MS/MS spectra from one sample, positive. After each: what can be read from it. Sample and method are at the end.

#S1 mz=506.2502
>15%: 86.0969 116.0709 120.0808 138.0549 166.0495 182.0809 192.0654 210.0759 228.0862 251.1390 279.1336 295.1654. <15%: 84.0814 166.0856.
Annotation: By mass alone: 120.0808 C8H10N+, 116.0709 C5H10NO2+, 86.0969 C5H12N+, 84.0814 C5H10N+. Often a marker: 120.0808 (phenylalanine immonium), 86.0969 (leucine or isoleucine immonium); isomers are possible. Retention time: 202 s.

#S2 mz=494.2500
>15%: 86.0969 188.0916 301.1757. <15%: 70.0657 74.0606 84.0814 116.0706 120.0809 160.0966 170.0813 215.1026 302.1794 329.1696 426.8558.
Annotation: Ranked ion formulas (unconfirmed): C24H36N3O8+ (score 0.08, explains 91%). By mass alone: 170.0813 C8H12NO3+, 86.0969 C5H12N+, 84.0814 C5H10N+, 74.0606 C3H8NO+. Often a marker: 86.0969 (leucine or isoleucine immonium); isomers are possible. Retention time: 207 s.

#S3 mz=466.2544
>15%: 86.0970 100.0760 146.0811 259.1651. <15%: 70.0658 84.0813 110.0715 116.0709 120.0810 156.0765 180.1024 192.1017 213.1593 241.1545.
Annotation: Ranked ion formulas (unconfirmed): C23H36N3O7+ (score 0.49, explains 97%). By mass alone: 156.0765 C6H10N3O2+, 146.0811 C6H12NO3+, 120.0810 C8H10N+, 116.0709 C5H10NO2+, 110.0715 C5H8N3+, 100.0760 C5H10NO+, 86.0970 C5H12N+, 84.0813 C5H10N+, 70.0658 C4H8N+. Often a marker: 86.0970 (leucine or isoleucine immonium); isomers are possible. Retention time: 213 s.

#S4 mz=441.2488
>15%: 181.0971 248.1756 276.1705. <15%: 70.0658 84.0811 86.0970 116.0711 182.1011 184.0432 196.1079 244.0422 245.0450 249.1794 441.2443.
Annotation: C24H33N4O4+; most likely C24H32N4O4 as [M+H]+. No structure assigned. Confidence 0.77. Retention time: 216 s.
Possible structures for C24H32N4O4 [M+H]+ (probability): Lys-Phe-Phe, NCCCCC(N)C(=O)NC(Cc1ccccc1)C(=O)NC(Cc1ccccc1)C(=O)O: 0.07 | Phe-Lys-Phe, NCCCCC(NC(=O)C(N)Cc1ccccc1)C(=O)NC(Cc1ccccc1)C(=O)O: 0.07 | other: 0.86
Peak assignments: 276.1705 = C15H22N3O2+ | 248.1756 = C14H22N3O+ | 196.1079 = C9H14N3O2+ | 181.0971 = C9H13N2O2+ | 116.0711 = C5H10NO2+ | 86.0970 = C5H12N+ | 84.0811 = C5H10N+ | 70.0658 = C4H8N+

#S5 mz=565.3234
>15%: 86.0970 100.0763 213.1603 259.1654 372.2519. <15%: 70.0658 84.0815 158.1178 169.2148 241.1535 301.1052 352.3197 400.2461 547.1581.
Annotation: By mass alone: 158.1178 C8H16NO2+, 100.0763 C5H10NO+, 86.0970 C5H12N+, 84.0815 C5H10N+, 70.0658 C4H8N+. Often a marker: 86.0970 (leucine or isoleucine immonium); isomers are possible. Retention time: 239 s.

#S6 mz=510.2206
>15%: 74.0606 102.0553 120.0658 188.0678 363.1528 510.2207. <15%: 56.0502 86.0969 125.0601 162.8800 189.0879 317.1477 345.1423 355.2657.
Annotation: Ranked ion formulas (unconfirmed): C25H33N3NaO7+ (score 0.31, explains 82%). By mass alone: 125.0601 C7H9O2+, 120.0658 C4H10NO3+, 102.0553 C4H8NO2+, 86.0969 C5H12N+, 74.0606 C3H8NO+, 56.0502 C3H6N+. Retention time: 251 s.

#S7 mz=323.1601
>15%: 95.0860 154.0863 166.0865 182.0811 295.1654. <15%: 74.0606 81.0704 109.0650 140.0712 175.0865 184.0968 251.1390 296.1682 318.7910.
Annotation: Ion formula probably C16H23N2O5+. Confidence 0.65. Retention time: 253 s.
Peak assignments: 295.1654 = C15H23N2O4+ loss of CO | 251.1390 = C13H19N2O3+ loss of C3H4O2 | 184.0968 = C9H14NO3+ | 182.0811 = C9H12NO3+ | 175.0865 = C10H11N2O+ | 166.0865 = C9H12NO2+ | 154.0863 = C8H12NO2+ | 140.0712 = C7H10NO2+ | 109.0650 = C7H9O+ | 95.0860 = C7H11+ | 81.0704 = C6H9+ | 74.0606 = C3H8NO+

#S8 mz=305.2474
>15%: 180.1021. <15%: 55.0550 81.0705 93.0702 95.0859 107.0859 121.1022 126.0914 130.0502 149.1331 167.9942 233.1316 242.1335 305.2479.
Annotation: The ion is C20H33O2+. Some main peaks are unassigned, so the spectrum may be mixed. Retention time: 269 s.

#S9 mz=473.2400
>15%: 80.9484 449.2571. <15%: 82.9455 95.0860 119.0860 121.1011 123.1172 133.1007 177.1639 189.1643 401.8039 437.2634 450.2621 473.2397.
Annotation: Precursor loses HCl to 437.2634. By mass alone: 133.1007 C10H13+, 123.1172 C9H15+, 121.1011 C9H13+, 95.0860 C7H11+. Retention time: 346 s.

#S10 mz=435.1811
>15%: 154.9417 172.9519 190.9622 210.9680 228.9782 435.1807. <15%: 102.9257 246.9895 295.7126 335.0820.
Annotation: Ranked ion formulas (unconfirmed): C21H32NaO6S+ (score 0.12, explains 72%). Retention time: 349 s.

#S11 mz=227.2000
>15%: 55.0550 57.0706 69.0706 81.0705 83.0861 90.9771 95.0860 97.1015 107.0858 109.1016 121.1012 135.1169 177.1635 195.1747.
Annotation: The ion is C14H27O2+. Class: Fatty Acyls. Confidence 1.00. Retention time: 477 s.
Peak assignments: 195.1747 = C13H23O+ loss of CH4O | 177.1635 = C13H21+ loss of CH6O2 | 121.1012 = C9H13+ | 109.1016 = C8H13+ | 107.0858 = C8H11+ | 97.1015 = C7H13+ | 95.0860 = C7H11+ | 83.0861 = C6H11+ | 81.0705 = C6H9+ | 69.0706 = C5H9+ | 57.0706 = C4H9+ | 55.0550 = C4H7+

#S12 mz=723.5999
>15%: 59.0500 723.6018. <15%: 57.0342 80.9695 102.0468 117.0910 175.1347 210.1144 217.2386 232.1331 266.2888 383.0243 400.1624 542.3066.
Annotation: By mass alone: 117.0910 C6H13O2+, 59.0500 C3H7O+, 57.0342 C3H5O+. Retention time: 532 s.

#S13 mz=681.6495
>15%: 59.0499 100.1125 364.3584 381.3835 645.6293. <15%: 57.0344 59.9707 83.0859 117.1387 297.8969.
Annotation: Tentatively CCCCCCC(O)CCCCCCCCCCC(=O)NCCCCCCNC(=O)CCCCCCCCCCC(O)CCCCCC or a related isomer (C42H84N2O4, [M+H]+). Class: Fatty Acyls. Confidence 0.57. Retention time: 537 s.
Possible structures for C42H84N2O4 [M+H]+ (probability): CCCCCCC(O)CCCCCCCCCCC(=O)NCCCCCCNC(=O)CCCCCCCCCCC(O)CCCCCC: 0.57 | other: 0.43
Peak assignments: 645.6293 = C42H81N2O2+ loss of 2 H2O | 381.3835 = C24H49N2O+ | 364.3584 = C24H46NO+ | 117.1387 = C6H17N2+ | 100.1125 = C6H14N+ | 83.0859 = C6H11+ | 59.0499 = C3H7O+ | 57.0344 = C3H5O+

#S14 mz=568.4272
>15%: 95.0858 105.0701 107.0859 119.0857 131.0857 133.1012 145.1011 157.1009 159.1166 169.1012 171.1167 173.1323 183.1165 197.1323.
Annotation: Ranked ion formulas (unconfirmed): C36H59NO2P+ (score 0.12, explains 96%). By mass alone: 173.1323 C13H17+, 171.1167 C13H15+, 169.1012 C13H13+, 159.1166 C12H15+, 157.1009 C12H13+, 145.1011 C11H13+, 133.1012 C10H13+, 131.0857 C10H11+, 119.0857 C9H11+, 107.0859 C8H11+, 105.0701 C8H9+, 95.0858 C7H11+. Retention time: 538 s.

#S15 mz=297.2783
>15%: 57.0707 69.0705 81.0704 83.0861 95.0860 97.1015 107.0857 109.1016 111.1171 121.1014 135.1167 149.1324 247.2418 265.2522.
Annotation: A weak lead: FA 18:1 methyl ester, C19H36O2, [M+H]+. Confidence 0.64. Retention time: 552 s.
Peak assignments: 265.2522 = C18H33O+ loss of CH4O | 247.2418 = C18H31+ loss of CH6O2 | 149.1324 = C11H17+ | 135.1167 = C10H15+ | 121.1014 = C9H13+ | 111.1171 = C8H15+ | 109.1016 = C8H13+ | 107.0857 = C8H11+ | 97.1015 = C7H13+ | 95.0860 = C7H11+ | 83.0861 = C6H11+ | 81.0704 = C6H9+ | 69.0705 = C5H9+ | 57.0707 = C4H9+

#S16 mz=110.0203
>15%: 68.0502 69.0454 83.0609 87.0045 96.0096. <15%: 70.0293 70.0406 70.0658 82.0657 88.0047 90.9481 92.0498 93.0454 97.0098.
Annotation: By mass alone: 70.0293 C3H4NO+. Retention time: 706 s.

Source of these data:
Species: Rattus norvegicus
Acquired on: Q Exactive
Preparation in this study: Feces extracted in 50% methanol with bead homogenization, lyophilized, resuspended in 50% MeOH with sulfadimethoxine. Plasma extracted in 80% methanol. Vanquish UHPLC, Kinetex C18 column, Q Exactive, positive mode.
Material: feces
Latitude and longitude as deposited: 42.06 N, 87.67 W
Method: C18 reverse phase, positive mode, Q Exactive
Extract: methanol-water methanol-water (1:1)
Strain: Sprague Dawley
Time: time point 1
Treatment: control diet
Project: ONR Primary - Stool and Plasma
Accession: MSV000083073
